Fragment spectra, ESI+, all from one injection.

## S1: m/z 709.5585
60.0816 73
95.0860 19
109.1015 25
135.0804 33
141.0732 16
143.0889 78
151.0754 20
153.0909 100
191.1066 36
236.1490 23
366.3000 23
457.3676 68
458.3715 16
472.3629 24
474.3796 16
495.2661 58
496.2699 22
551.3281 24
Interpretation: By mass alone: 135.0804 C9H11O+, 109.1015 C8H13+, 95.0860 C7H11+. RT = 598 s

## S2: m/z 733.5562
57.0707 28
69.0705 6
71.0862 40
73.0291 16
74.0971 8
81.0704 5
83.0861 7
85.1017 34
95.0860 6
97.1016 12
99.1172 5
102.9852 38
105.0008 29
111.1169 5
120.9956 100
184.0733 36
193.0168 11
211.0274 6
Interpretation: By mass alone: 99.1172 C7H15+, 97.1016 C7H13+, 95.0860 C7H11+, 85.1017 C6H13+, 83.0861 C6H11+, 74.0971 C4H12N+, 73.0291 C3H5O2+, 71.0862 C5H11+, 69.0705 C5H9+. RT = 590 s

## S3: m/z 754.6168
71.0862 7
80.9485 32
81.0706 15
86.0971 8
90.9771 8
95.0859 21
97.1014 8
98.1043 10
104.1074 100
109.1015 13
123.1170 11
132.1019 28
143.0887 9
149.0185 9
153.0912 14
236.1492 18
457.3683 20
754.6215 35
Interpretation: By mass alone: 132.1019 C6H14NO2+, 109.1015 C8H13+, 104.1074 C5H14NO+, 97.1014 C7H13+, 95.0859 C7H11+, 86.0971 C5H12N+, 81.0706 C6H9+, 71.0862 C5H11+. Commonly read as 104.1074 (choline), though other structures fit. RT = 597 s

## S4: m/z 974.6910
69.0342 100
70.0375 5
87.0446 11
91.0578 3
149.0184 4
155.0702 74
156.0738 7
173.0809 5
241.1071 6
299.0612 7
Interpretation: By mass alone: 87.0446 C4H7O2+, 69.0342 C4H5O+. RT = 593 s

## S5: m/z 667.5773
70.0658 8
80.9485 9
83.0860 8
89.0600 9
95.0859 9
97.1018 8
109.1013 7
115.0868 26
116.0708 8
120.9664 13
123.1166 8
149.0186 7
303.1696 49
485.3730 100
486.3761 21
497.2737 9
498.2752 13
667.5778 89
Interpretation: Ion C39H81NaO4P+, likely [M+Na]+ of C39H81O4P; structure open. Class: Organic phosphoric acids and derivatives. This ion alone may not settle the call. Confidence 0.71. RT = 587 s.
Assigned peaks: 83.0860: C6H11+ | 95.0859: C7H11+ | 97.1018: C7H13+ | 109.1013: C8H13+ | 303.1696: C13H29NaO4P+ | 485.3730: C26H55NaO4P+ | 667.5778: C39H81NaO4P+ precursor

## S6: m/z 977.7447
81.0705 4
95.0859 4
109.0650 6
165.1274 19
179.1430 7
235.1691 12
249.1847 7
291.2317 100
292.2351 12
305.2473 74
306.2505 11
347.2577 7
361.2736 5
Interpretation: By mass alone: 165.1274 C11H17O+, 109.0650 C7H9O+. RT = 585 s

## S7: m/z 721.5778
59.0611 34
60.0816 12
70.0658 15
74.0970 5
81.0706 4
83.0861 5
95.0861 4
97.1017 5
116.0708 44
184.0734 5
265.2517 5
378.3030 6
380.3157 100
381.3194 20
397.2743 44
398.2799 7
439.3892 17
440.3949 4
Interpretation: By mass alone: 116.0708 C5H10NO2+, 70.0658 C4H8N+. RT = 589 s

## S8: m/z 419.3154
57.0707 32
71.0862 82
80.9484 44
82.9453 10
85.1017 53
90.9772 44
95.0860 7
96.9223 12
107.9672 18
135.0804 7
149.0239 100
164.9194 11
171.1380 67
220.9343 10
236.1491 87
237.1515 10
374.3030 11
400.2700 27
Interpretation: By mass alone: 171.1380 C10H19O2+, 135.0804 C9H11O+, 95.0860 C7H11+, 85.1017 C6H13+, 71.0862 C5H11+. RT = 597 s

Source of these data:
Source: Mus musculus
Mass spectrometer: Q Exactive Plus
Material: cells
Treatment: acetamiprid
Strain: Neuro-2a
Title: Integrated non-targeted lipidomics and metabolomics analyses for fluctuations of neonicotinoids imidacloprid and acetamiprid on Neuro-2a cells
